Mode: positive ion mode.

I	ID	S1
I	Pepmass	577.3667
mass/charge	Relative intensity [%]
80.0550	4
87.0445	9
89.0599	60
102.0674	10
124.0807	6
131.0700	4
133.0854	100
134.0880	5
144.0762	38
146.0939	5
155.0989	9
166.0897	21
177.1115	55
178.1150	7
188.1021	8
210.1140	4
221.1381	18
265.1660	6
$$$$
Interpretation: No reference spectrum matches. Formula: undetermined. Small ions: 89.0599 C4H9O2+, 87.0445 C4H7O2+. Observed at 245 s.

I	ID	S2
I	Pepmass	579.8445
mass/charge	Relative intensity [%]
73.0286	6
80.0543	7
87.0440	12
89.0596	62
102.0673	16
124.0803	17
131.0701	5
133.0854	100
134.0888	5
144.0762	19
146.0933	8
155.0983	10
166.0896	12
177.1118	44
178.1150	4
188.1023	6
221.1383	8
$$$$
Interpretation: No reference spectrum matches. Formula: undetermined. Small ions: 89.0596 C4H9O2+, 87.0440 C4H7O2+, 73.0286 C3H5O2+. Observed at 246 s.

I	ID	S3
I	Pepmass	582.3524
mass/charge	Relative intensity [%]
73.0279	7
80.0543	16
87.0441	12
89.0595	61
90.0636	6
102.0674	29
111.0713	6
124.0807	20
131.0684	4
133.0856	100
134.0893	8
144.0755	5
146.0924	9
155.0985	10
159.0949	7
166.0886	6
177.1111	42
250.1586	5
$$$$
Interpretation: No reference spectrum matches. Formula: undetermined. Small ions: 89.0595 C4H9O2+, 87.0441 C4H7O2+, 73.0279 C3H5O2+. Observed at 248 s.

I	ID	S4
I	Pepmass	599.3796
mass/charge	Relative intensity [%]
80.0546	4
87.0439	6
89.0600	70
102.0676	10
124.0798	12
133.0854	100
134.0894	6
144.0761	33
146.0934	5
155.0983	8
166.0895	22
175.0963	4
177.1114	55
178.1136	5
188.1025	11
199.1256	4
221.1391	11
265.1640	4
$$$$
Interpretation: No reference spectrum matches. Formula: undetermined. Small ions: 89.0600 C4H9O2+, 87.0439 C4H7O2+. Observed at 248 s.

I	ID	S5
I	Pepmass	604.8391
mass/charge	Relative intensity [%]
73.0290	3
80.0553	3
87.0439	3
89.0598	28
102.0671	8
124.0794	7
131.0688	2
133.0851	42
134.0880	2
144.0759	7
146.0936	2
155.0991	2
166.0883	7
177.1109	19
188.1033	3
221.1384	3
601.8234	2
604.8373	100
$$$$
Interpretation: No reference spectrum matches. Formula: undetermined. Small ions: 144.0759 C5H10N3O2+, 89.0598 C4H9O2+, 87.0439 C4H7O2+, 73.0290 C3H5O2+. Observed at 248 s.

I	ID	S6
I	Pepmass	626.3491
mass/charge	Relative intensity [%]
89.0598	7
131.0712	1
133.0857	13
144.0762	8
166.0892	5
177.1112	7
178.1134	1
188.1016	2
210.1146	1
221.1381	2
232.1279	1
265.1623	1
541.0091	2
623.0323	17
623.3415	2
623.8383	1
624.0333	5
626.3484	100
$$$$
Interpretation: Ion formula probably C32H52NO11+. This scan alone may not settle the call. Observed at 249 s.

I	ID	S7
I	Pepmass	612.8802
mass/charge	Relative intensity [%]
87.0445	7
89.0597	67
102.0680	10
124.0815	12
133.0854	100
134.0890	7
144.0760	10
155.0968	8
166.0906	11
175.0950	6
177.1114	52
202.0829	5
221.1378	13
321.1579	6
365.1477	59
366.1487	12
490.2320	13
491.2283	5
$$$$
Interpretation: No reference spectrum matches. Formula: undetermined. Small ions: 144.0760 C5H10N3O2+, 89.0597 C4H9O2+, 87.0445 C4H7O2+. Observed at 249 s.

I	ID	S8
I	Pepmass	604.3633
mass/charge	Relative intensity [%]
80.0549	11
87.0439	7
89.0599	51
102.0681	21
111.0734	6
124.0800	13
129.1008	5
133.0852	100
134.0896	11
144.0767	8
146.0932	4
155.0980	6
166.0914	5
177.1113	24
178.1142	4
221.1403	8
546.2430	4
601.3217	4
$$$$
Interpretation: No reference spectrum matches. Formula: undetermined. Small ions: 89.0599 C4H9O2+, 87.0439 C4H7O2+. Observed at 250 s.

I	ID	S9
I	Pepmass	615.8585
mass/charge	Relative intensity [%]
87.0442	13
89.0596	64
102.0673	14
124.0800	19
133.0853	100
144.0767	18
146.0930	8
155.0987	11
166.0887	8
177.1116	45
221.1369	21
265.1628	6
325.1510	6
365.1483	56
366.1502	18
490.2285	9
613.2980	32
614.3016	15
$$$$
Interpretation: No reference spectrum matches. Formula: undetermined. Small ions: 89.0596 C4H9O2+, 87.0442 C4H7O2+. Observed at 250 s.

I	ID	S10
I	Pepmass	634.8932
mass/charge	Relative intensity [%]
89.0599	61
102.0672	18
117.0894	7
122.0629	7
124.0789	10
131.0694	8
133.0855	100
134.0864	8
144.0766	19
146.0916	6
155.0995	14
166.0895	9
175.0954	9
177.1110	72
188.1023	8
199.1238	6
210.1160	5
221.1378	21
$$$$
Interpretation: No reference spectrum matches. Formula: undetermined. Small ions: 146.0916 C5H12N3O2+, 89.0599 C4H9O2+. Observed at 251 s.

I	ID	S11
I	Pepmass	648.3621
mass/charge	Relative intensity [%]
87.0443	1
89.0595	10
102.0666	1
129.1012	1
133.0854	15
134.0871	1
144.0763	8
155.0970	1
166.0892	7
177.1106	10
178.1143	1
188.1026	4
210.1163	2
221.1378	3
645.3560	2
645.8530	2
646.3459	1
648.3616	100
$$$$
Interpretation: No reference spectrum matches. Formula: undetermined. Small ions: 89.0595 C4H9O2+, 87.0443 C4H7O2+. Observed at 251 s.

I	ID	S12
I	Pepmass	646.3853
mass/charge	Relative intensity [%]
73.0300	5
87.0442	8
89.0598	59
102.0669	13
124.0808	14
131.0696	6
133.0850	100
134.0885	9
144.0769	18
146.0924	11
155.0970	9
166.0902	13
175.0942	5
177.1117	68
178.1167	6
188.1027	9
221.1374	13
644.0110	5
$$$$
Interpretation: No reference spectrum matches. Formula: undetermined. Small ions: 89.0598 C4H9O2+, 87.0442 C4H7O2+. Observed at 252 s.

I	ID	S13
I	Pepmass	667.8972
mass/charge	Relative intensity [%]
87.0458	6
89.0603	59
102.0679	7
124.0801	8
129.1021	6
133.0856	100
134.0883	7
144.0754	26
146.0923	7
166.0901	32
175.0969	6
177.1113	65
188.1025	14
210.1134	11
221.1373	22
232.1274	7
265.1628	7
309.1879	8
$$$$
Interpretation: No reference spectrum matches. Formula: undetermined. Small ions: 144.0754 C5H10N3O2+, 89.0603 C4H9O2+. Observed at 252 s.

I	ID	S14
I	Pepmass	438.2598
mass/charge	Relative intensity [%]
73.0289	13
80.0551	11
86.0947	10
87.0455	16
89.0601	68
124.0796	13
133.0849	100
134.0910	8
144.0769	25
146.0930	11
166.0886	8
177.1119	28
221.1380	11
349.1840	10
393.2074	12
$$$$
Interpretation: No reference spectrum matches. Formula candidates: C22H36N3O6+ (score 0.15, explains 64%). Small ions: 89.0601 C4H9O2+, 73.0289 C3H5O2+. Observed at 253 s.

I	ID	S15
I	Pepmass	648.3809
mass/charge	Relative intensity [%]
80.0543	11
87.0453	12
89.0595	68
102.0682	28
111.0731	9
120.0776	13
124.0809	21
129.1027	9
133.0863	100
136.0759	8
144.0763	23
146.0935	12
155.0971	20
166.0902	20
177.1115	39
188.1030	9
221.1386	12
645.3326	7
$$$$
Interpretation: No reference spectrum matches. Formula: undetermined. Small ions: 136.0759 C8H10NO+, 129.1027 C6H13N2O+, 89.0595 C4H9O2+. Observed at 253 s.

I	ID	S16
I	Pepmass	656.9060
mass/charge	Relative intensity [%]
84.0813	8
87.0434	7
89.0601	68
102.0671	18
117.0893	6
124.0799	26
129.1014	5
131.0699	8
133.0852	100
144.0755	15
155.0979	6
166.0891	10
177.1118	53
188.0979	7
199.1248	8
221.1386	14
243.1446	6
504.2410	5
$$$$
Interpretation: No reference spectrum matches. Formula: undetermined. Small ions: 144.0755 C5H10N3O2+, 89.0601 C4H9O2+, 87.0434 C4H7O2+, 84.0813 C5H10N+. Observed at 253 s.

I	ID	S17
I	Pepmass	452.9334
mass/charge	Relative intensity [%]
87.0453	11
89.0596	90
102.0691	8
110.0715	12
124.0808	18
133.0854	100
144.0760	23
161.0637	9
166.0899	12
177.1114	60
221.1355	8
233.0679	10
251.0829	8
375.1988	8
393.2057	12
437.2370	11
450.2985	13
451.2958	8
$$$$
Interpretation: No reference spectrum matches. Formula: undetermined. Small ions: 144.0760 C5H10N3O2+, 89.0596 C4H9O2+. Observed at 254 s.

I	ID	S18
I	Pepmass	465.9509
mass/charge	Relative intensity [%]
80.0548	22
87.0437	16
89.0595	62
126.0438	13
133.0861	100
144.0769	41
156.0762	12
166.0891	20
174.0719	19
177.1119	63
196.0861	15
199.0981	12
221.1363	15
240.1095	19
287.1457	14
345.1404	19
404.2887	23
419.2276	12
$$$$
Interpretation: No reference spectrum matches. Formula: undetermined. Small ions: 89.0595 C4H9O2+, 87.0437 C4H7O2+. Observed at 254 s.

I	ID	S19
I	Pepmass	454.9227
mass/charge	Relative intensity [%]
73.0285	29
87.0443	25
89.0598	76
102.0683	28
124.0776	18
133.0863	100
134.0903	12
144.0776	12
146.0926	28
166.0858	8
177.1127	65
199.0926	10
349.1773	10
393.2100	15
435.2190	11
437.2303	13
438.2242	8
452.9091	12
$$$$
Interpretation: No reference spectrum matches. Formula: undetermined. Small ions: 89.0598 C4H9O2+, 87.0443 C4H7O2+, 73.0285 C3H5O2+. Observed at 255 s.

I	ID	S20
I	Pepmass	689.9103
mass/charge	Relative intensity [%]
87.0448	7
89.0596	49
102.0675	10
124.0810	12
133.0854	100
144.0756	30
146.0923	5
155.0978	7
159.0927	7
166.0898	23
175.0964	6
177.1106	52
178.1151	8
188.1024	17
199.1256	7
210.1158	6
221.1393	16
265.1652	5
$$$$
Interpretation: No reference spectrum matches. Formula: undetermined. Small ions: 144.0756 C5H10N3O2+, 89.0596 C4H9O2+, 87.0448 C4H7O2+. Observed at 255 s.

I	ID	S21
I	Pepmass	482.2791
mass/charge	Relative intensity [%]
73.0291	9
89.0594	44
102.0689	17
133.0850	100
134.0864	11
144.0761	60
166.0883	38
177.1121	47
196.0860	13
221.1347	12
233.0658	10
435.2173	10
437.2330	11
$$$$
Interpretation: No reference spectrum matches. Formula: undetermined. Small ions: 89.0594 C4H9O2+, 73.0291 C3H5O2+. Observed at 256 s.

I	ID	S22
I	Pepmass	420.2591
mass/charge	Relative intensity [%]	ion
89.0598	13	C4H9O2+ (*CCOCCO)
93.0691	13	C7H9+
94.0748	3
103.0554	6
119.0500	4
121.0648	100	C8H9O+ (*CCOc1ccccc1)
122.0677	5
133.0856	17
147.0791	10	C10H11O+
148.0230	3
165.0910	29	C10H13O2+ (*CCOCCOc1ccccc1)
166.0923	5
177.1107	4
209.1192	10
$$$$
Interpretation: Likely OCCOCCOCCOCCOCCOCCOCCOc1ccccc1 (C20H34O8, [M+NH4]+). Likely class: Phenol ethers. (p = 0.77). Observed at 257 s.
Chance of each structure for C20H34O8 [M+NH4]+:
  OCCOCCOCCOCCOCCOCCOCCOc1ccccc1: 0.77
  something else: 0.23

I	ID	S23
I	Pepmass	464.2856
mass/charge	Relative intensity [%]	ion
89.0599	15	C4H9O2+
91.0547	5	C7H7+
93.0691	6	C7H9+
103.0549	4
119.0489	5	C8H7O+
121.0645	100	C8H9O+
122.0673	9
133.0850	15
147.0797	9	C10H11O+
149.0964	3
165.0909	28	C10H13O2+
166.0925	4
177.1113	6	C8H17O4+
209.1181	12	C15H15N+•
$$$$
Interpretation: [M+NH4]+ of C22H38O9; best candidate, uncertain: OCCOCCOCCOCCOCCOCCOCCOCCOc1ccccc1. Likely class: Phenol ethers. (p = 0.67). Observed at 262 s.
Chance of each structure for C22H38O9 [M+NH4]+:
  OCCOCCOCCOCCOCCOCCOCCOCCOc1ccccc1: 0.67
  something else: 0.33

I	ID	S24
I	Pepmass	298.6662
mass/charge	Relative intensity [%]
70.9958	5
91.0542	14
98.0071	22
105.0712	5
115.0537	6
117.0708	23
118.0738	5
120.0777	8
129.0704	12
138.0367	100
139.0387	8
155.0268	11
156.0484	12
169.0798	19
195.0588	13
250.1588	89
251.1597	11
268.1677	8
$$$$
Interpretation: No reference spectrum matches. Formula: undetermined. Small ions: 91.0542 C7H7+. Observed at 262 s.

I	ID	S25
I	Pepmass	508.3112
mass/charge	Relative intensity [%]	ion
89.0592	16	C4H9O2+ (*CCOCCO)
93.0701	12	C7H9+
103.0540	4
119.0481	3
121.0644	100	C8H9O+ (*CCOc1ccccc1)
122.0677	9
133.0855	22
147.0794	12	C10H11O+
165.0903	42	C10H13O2+ (*CCOCCOc1ccccc1)
166.0930	7
177.1129	8
209.1170	11	C12H17O3+ (*CCOCCOCCOc1ccccc1)
491.2856	4	C24H43O10+ (NH3 lost)
$$$$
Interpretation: Likely OCCOCCOCCOCCOCCOCCOCCOCCOCCOc1ccccc1 (C24H42O10, [M+NH4]+). Likely class: Phenol ethers. (p = 0.75). Observed at 265 s.
Chance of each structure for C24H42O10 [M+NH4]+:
  OCCOCCOCCOCCOCCOCCOCCOCCOCCOc1ccccc1: 0.75
  something else: 0.25

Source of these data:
Organism or sample type: Homo sapiens
MS platform: maXis
Study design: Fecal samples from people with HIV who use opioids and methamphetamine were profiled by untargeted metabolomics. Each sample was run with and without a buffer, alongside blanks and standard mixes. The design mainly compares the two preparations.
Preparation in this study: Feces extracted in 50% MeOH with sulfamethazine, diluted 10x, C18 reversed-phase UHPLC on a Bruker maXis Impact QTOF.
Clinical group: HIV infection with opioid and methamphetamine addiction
Treatment: with buffer
Method: C18 RP-UHPLC, Bruker maXis Impact
Material: feces
Extract: 50% methanol
Dataset: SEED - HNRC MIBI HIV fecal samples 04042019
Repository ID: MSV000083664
